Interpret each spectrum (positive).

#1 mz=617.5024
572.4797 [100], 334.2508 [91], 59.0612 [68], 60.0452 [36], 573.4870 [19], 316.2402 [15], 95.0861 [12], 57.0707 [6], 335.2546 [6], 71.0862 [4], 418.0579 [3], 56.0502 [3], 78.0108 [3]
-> Low-mass fragments fit 95.0861 C7H11+, 60.0452 C2H6NO+, 59.0612 C2H7N2+, 57.0707 C4H9+. Elutes at 579 s.

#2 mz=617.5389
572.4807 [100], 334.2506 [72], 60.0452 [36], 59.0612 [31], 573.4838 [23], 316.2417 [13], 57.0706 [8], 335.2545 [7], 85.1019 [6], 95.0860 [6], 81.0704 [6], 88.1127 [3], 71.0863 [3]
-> Neutral losses: C2H7N to 572.4807. Low-mass fragments fit 95.0860 C7H11+, 85.1019 C6H13+, 81.0704 C6H9+, 60.0452 C2H6NO+, 59.0612 C2H7N2+, 57.0706 C4H9+. Elutes at 581 s.

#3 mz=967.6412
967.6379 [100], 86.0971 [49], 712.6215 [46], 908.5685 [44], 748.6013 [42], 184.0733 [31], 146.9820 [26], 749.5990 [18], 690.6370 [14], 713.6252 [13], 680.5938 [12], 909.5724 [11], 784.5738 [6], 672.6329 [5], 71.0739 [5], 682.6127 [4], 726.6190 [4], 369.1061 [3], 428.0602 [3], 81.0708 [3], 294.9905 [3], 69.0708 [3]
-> Neutral losses: C3H9N to 908.5685. Low-mass fragments fit 86.0971 C5H12N+, 81.0708 C6H9+, 69.0708 C5H9+. Elutes at 583 s.

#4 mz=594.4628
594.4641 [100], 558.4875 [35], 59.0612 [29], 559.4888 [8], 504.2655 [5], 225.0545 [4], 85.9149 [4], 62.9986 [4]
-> Neutral losses: HCl to 558.4875. Low-mass fragments fit 59.0612 C2H7N2+. Elutes at 583 s.

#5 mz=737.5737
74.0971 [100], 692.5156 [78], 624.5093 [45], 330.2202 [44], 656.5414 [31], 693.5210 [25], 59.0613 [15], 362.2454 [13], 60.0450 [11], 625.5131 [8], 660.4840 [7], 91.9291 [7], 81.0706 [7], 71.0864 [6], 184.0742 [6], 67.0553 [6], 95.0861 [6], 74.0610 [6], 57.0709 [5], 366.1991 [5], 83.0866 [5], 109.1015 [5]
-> Neutral losses: C2H7N to 692.5156. Low-mass fragments fit 95.0861 C7H11+, 83.0866 C6H11+, 81.0706 C6H9+, 74.0971 C4H12N+, 74.0610 C3H8NO+, 71.0864 C5H11+, 67.0553 C5H7+, 60.0450 C2H6NO+, 59.0613 C2H7N2+, 57.0709 C4H9+. Elutes at 599 s.

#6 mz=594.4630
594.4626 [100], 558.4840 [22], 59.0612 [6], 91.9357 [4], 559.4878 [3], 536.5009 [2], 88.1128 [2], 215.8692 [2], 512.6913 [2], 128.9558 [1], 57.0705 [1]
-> Low-mass fragments fit 88.1128 C5H14N+, 59.0612 C2H7N2+, 57.0705 C4H9+. Elutes at 610 s.

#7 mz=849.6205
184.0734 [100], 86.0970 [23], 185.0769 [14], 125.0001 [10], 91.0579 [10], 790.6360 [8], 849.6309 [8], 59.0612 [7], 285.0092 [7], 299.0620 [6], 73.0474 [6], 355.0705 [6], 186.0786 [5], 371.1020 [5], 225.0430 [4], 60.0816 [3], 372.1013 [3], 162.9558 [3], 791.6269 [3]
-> Low-mass fragments fit 86.0970 C5H12N+, 59.0612 C2H7N2+. Elutes at 626 s.

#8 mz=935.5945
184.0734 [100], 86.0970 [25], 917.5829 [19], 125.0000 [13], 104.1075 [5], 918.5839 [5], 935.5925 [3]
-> Neutral losses: H2O to 917.5829. Low-mass fragments fit 104.1075 C5H14NO+, 86.0970 C5H12N+. Elutes at 633 s.

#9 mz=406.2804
129.0185 [100] [C5H5O4+], 185.0809 [60] [C9H13O4+], 59.0612 [43], 259.1540 [38] [C13H23O5+], 361.2234 [9] [C18H33O7+ (C2H7N lost)], 73.0291 [6] [C3H5O2+], 360.3220 [6], 57.0707 [6] [C4H9+], 69.0456 [5], 161.9949 [5], 190.8614 [5], 197.1345 [5] [C15H17+], 209.2465 [4], 97.8822 [4], 139.9939 [4], 103.8955 [4], 197.9027 [4]
-> [M+NH4]+ of C20H36O7; a weak lead is CCCCCCOC(=O)C(O)(CC(=O)OCCCC)CC(=O)OCCCC or something close to it. Class: Carboxylic acids and derivatives. Estimated probability 0.51. Elutes at 636 s.
Possible structures for C20H36O7 [M+NH4]+ (probability): CCCCCCOC(=O)C(O)(CC(=O)OCCCC)CC(=O)OCCCC, p=0.05 | tributyl 2-ethoxypropane-1,2,3-tricarboxylate, CCCCOC(=O)CC(CC(=O)OCCCC)(OCC)C(=O)OCCCC, p=0.05 | something else, p=0.90

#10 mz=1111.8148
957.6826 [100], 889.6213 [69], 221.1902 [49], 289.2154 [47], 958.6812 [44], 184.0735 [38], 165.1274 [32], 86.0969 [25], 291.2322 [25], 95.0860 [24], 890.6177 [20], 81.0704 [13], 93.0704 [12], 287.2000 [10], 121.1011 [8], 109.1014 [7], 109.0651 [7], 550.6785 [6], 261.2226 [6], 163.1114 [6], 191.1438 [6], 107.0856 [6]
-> Low-mass fragments fit 109.1014 C8H13+, 107.0856 C8H11+, 95.0860 C7H11+, 93.0704 C7H9+, 86.0969 C5H12N+, 81.0704 C6H9+. Elutes at 636 s.

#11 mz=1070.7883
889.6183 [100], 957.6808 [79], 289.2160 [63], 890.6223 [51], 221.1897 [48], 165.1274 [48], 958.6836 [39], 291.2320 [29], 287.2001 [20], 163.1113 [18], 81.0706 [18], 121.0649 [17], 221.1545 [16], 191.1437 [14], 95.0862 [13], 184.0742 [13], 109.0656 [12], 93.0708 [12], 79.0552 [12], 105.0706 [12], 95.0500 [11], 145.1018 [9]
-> Low-mass fragments fit 145.1018 C11H13+, 105.0706 C8H9+, 95.0862 C7H11+, 93.0708 C7H9+, 81.0706 C6H9+, 79.0552 C6H7+. Elutes at 636 s.

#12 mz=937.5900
184.0734 [100], 86.0970 [28] [C5H12N+], 919.5802 [22] [C50H84N2O11P+ (H2O lost)], 125.0000 [13] [C2H6O4P+], 104.1074 [6] [C5H14NO+], 920.5830 [5], 185.0769 [5], 918.5880 [5]
-> Ion formula probably C50H86N2O12P+. Class: Glycerophospholipids. Estimated probability 0.61. Elutes at 643 s.

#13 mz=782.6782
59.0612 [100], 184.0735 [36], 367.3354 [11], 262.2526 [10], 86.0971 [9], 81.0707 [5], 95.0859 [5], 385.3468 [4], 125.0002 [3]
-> Low-mass fragments fit 86.0971 C5H12N+, 81.0707 C6H9+, 59.0612 C2H7N2+. Elutes at 645 s.

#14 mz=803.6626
184.0734 [100], 86.0970 [18] [C5H12N+], 59.0612 [12] [C2H7N2+], 185.0771 [11], 125.0001 [10] [C2H6O4P+], 186.0779 [7], 88.1127 [7] [C5H14N+], 803.6667 [7] [C45H92N2O7P+ (precursor)], 60.0816 [5] [C3H10N+]
-> Ion formula probably C45H92N2O7P+. Another ion of the same compound would help confirm this. Estimated probability 0.72. Elutes at 645 s.

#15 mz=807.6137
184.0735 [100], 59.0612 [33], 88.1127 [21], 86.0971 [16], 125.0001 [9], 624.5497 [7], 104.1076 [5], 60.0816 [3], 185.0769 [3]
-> Low-mass fragments fit 88.1127 C5H14N+, 86.0971 C5H12N+, 59.0612 C2H7N2+. Elutes at 652 s.

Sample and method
Sample origin: Homo sapiens
Extract: chloroform/methanol (2:1)
Material: plasma
Title: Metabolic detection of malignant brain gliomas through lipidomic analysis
